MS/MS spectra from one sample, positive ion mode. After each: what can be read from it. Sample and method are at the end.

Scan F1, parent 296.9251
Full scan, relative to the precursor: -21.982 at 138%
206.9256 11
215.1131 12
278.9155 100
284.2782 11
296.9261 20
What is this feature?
Likely inorganic or metal-containing ion. (p = 0.65). Elutes at 1182 s. Energy setting: 35.

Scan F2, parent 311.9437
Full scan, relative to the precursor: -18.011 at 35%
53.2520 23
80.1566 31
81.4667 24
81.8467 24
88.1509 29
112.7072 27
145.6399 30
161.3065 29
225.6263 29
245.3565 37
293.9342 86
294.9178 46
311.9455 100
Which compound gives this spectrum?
Likely inorganic or metal-containing ion. (p = 0.80). Elutes at 1218 s. Energy setting: 35.

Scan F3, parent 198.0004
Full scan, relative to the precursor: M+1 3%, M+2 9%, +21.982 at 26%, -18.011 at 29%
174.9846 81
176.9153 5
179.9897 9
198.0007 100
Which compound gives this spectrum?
Likely inorganic or metal-containing ion. A better scan would help confirm this. (p = 0.78). Elutes at 1205 s. Energy setting: 35.

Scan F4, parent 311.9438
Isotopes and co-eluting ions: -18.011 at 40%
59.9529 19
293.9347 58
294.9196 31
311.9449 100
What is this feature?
Likely inorganic or metal-containing ion. (p = 0.80). Elutes at 1189 s. Energy setting: 35.

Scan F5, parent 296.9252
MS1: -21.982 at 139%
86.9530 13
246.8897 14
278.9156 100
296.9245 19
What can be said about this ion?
Tentative composition C5H7NaO7PS2+. (p = 0.84). Elutes at 1208 s. Energy setting: 35.
Fragment ions: 278.9156 = C5H5NaO6PS2+ | 296.9245 = C5H7NaO7PS2+ precursor

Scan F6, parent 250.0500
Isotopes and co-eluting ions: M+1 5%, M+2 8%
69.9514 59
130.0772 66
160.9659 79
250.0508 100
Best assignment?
Ion formula C7H17KNO4S+; adduct and structure open. Another ion of the same compound would help confirm this. Elutes at 1179 s. Energy setting: 35.

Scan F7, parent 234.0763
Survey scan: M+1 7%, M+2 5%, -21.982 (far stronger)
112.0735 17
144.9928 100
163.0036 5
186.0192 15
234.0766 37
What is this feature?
Tentatively C[N+](C)(CCO)CCCS(=O)(=O)[O-] (C7H17NO4S, [M+Na]+). Class: Organic sulfonic acids and derivatives. (p = 0.53). Elutes at 1205 s. Energy setting: 35.
Fragment ions: 112.0735 = C4H11NNaO+ | 144.9928 = C3H6NaO3S+ | 163.0036 = C3H8NaO4S+ | 234.0766 = C7H17NNaO4S+ precursor
Chance of each structure for C7H17NO4S [M+Na]+: C[N+](C)(CCO)CCCS(=O)(=O)[O-] (0.53) | none of these (0.47)

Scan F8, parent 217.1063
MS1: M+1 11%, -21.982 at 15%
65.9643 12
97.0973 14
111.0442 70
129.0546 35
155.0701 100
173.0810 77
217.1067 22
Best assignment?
Likely formula C10H16O5 ([M+H]+, ion C10H17O5+). A better scan would help confirm this. (p = 0.76). Elutes at 1211 s. Energy setting: 35.
Fragment ions: 111.0442 = C6H7O2+ | 129.0546 = C6H9O3+ | 155.0701 = C8H11O3+ | 173.0810 = C8H13O4+ | 217.1067 = C10H17O5+ precursor
Chance of each structure: Lactone G (AA-DEG), O=C1CCCCC(=O)OCCOCCO1 as [M+H]+ (0.30) | bis(2-hydroxyethyl) hexanedioate, O=C(CCCCC(=O)OCCO)OCCO as [M+H-H2O]+ (0.12) | none of these (0.58)

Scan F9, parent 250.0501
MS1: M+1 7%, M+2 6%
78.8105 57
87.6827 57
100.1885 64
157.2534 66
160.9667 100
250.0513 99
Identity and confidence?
Ion formula C7H17KNO4S+; adduct and structure open. Another ion of the same compound would help confirm this. Much of the strong signal is not assigned to this ion. Elutes at 1202 s. Energy setting: 35.

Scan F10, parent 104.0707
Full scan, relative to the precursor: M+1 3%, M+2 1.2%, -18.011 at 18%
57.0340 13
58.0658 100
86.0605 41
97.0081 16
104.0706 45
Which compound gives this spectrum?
[M+H]+ of C4H9NO2; a weak lead is 3-aminoisobutanoic acid, CC(CN)C(=O)O or something close to it. (p = 0.58). Elutes at 1205 s. Energy setting: 35.
Fragment ions: 57.0340 = C3H5O+ | 58.0658 = C3H8N+ | 86.0605 = C4H8NO+ | 104.0706 = C4H10NO2+ precursor
Chance of each structure for C4H9NO2 [M+H]+: 3-aminoisobutanoic acid, CC(CN)C(=O)O (0.49) | none of these (0.51)

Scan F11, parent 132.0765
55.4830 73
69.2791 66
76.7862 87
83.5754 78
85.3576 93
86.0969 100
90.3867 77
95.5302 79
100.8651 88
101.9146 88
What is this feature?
Tentative composition C4H10N3O2+. Much of the strong signal is not assigned to this ion. The spectrum may be mixed. Elutes at 1195 s. Energy setting: 35.

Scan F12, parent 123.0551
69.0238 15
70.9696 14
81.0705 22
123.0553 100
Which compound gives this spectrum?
Ion formula C6H7N2O+; adduct and structure open. A better scan would help confirm this. The spectrum may be mixed. Elutes at 1198 s. Energy setting: 35.

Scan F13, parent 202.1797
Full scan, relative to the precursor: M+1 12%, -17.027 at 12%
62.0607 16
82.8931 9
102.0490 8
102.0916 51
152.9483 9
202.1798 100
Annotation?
Likely 4-Hydroxy-1-(2-hydroxyethyl)-2,2,6,6-tetramethylpiperidine, CC1(C)CC(O)CC(C)(C)N1CCO (C11H23NO2, [M+H]+). (p = 0.77). Elutes at 1189 s. Energy setting: 35.
Fragment ions: 62.0607 = C2H8NO+ | 102.0916 = C5H12NO+ | 202.1798 = C11H24NO2+ precursor
Chance of each structure for C11H23NO2 [M+H]+: 4-Hydroxy-1-(2-hydroxyethyl)-2,2,6,6-tetramethylpiperidine, CC1(C)CC(O)CC(C)(C)N1CCO (0.77) | 1-(methoxymethyl)-2,2,6,6-tetramethylpiperidin-4-ol, COCN1C(C)(C)CC(O)CC1(C)C (0.04) | none of these (0.19)

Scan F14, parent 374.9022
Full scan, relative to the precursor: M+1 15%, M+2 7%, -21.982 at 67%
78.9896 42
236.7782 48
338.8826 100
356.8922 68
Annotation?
Likely inorganic or metal-containing ion. (p = 0.65). Elutes at 1208 s. Energy setting: 35.

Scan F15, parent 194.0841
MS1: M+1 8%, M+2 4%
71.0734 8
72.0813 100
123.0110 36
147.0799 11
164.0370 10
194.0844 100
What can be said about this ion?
Tentative composition C7H16NO3S+. (p = 0.77). Elutes at 1201 s. Energy setting: 35.
Fragment ions: 72.0813 = C4H10N+ | 123.0110 = C3H7O3S+ | 164.0370 = C5H10NO3S+ | 194.0844 = C7H16NO3S+ precursor

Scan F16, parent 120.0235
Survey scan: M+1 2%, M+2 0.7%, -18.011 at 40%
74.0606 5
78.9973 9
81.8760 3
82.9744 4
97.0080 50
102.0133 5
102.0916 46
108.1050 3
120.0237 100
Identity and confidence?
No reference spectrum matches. Formula: undetermined. Losses from the precursor: H2O to 102.0133. Elutes at 1202 s. Energy setting: 35.

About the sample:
Species: Mus musculus
MS platform: Thermo Q Exactive Orbitrap
Preparation in this study: Tissue homogenized in cold 80% methanol, dried, reconstituted in 50% acetonitrile; HILIC (ZIC-pHILIC) on Vanquish UHPLC with Q Exactive, polarity switching, 13C-glucose tracing.
Sample metadata: genotype: wild type; method: HILIC, polarity switching, 13C-glucose tracing; material: placenta; chromatography: HILIC; SeQuant ZIC-HILIC (150 x 2.1mm,5um)
Title: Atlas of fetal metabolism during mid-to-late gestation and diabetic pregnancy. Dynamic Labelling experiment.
